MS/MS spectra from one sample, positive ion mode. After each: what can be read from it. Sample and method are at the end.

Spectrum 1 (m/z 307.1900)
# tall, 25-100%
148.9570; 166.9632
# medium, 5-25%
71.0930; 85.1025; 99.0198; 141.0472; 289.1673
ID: Composition C18H27O4+; not identified further. This scan alone may not settle the call. Some main peaks are unassigned, so the spectrum may be mixed. Eluted at 45.2 min.

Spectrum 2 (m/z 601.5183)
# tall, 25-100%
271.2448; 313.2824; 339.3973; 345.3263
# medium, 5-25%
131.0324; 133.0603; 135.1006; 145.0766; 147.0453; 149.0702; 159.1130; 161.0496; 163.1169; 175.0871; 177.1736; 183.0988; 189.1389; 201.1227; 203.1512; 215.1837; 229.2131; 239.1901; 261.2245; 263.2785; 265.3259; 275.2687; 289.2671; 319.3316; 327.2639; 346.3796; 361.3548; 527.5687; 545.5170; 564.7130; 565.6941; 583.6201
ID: Ion formula probably C39H69O4+. Eluted at 46.6 min.

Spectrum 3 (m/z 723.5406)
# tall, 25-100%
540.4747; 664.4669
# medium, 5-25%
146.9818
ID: Tentatively the lipid SM 34:2;O2 (C39H77N2O6P, [M+Na]+). (p = 0.55). Eluted at 45.9 min.
Peak formulas, by exact mass: 146.9818 C2H5NaO4P+; 540.4747 C34H63NNaO2+; 664.4669 C36H68NNaO6P+ loss of C3H9N

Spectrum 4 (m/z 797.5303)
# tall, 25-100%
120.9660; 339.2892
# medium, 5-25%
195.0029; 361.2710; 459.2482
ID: Ion formula probably C42H79NaO10P+. Eluted at 46.4 min.
Peak formulas, by exact mass: 195.0029 C3H9NaO6P+; 339.2892 C21H39O3+; 361.2710 C21H38NaO3+; 459.2482 C21H41NaO7P+

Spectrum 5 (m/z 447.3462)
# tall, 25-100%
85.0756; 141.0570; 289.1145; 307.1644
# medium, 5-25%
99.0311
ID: Ion formula probably C28H47O4+. This scan alone may not settle the call. Some main peaks are unassigned, so the spectrum may be mixed. Eluted at 45.4 min.

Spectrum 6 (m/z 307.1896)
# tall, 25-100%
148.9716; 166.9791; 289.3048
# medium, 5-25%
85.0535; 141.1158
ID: Composition C18H27O4+; not identified further. This scan alone may not settle the call. Some main peaks are unassigned, so the spectrum may be mixed. Eluted at 46.3 min.

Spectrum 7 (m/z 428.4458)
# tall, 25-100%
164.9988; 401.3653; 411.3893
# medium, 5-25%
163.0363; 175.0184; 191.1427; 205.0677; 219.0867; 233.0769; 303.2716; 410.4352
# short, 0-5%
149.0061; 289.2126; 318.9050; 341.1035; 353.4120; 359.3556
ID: Composition C27H58NO2+; not identified further. This scan alone may not settle the call. Eluted at 46.5 min.

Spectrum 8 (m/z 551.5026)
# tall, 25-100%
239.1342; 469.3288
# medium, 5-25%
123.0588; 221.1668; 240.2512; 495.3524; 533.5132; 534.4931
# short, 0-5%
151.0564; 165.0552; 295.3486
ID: Composition C35H67O4+; not identified further. This scan alone may not settle the call. Eluted at 46.5 min.

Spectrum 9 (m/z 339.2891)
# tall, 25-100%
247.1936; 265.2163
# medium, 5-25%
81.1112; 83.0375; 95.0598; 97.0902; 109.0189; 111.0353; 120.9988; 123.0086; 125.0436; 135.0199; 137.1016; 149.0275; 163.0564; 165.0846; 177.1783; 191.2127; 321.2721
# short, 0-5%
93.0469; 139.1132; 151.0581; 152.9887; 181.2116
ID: Ion formula probably C21H39O3+. Eluted at 45.8 min.

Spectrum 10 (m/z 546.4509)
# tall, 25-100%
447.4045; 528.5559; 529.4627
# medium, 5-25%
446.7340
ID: Ion formula probably C34H60NO4+. Eluted at 46.0 min.

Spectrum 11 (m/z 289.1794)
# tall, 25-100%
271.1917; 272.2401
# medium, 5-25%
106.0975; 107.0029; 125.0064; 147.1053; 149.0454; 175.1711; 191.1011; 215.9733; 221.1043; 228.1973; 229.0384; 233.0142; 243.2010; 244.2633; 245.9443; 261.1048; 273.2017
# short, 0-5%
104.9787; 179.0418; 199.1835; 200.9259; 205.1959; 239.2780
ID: Fragments with one fitting formula: 106.0975 C3H12N3O+. Eluted at 45.1 min.

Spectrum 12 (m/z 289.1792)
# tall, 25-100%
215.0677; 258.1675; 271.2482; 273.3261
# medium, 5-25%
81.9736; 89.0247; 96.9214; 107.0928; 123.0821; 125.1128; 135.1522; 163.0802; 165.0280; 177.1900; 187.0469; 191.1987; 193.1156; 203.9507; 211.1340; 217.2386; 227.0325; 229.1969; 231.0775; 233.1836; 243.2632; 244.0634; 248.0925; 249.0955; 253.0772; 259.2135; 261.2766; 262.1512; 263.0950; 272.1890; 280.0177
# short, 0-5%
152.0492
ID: Ion formula probably C18H25O3+. This scan alone may not settle the call. Some main peaks are unassigned, so the spectrum may be mixed. Eluted at 46.1 min.

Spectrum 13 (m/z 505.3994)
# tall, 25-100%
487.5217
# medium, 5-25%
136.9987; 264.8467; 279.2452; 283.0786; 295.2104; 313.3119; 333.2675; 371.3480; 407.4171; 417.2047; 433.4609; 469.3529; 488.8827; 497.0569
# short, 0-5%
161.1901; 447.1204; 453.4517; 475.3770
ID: Ion formula probably C30H53N2O4+. This scan alone may not settle the call. Some main peaks are unassigned, so the spectrum may be mixed. Eluted at 45.4 min.

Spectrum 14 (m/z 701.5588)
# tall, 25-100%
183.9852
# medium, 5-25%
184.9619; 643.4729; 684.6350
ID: Ion formula probably C39H78N2O6P+. This scan alone may not settle the call. Some main peaks are unassigned, so the spectrum may be mixed. Eluted at 45.8 min.

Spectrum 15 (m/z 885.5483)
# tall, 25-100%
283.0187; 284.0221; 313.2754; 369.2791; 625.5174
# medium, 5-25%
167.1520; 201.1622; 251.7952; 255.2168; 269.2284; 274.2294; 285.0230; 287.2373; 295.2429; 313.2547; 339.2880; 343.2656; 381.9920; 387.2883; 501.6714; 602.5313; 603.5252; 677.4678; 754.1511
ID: Likely formula C47H81O13P ([M+H]+, ion C47H82O13P+). (p = 0.77). Eluted at 45.1 min.
Peak formulas, by exact mass: 287.2373 C20H31O+; 295.2429 C22H31+; 339.2880 C21H39O3+; 369.2791 C25H37O2+; 387.2883 C25H39O3+

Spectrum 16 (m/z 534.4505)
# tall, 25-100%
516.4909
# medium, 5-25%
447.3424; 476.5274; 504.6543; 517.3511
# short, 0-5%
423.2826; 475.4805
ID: Composition C33H60NO4+; not identified further. This scan alone may not settle the call. Some main peaks are unassigned, so the spectrum may be mixed. Eluted at 46.3 min.

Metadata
Source: Homo sapiens
MS platform: LTQ Orbitrap Velos
This injection: time: 0 hours; material: Calu-3 2B4 cells; method: lipidomics, positive mode; treatment: MERS-CoV expressing RFP infection
Project: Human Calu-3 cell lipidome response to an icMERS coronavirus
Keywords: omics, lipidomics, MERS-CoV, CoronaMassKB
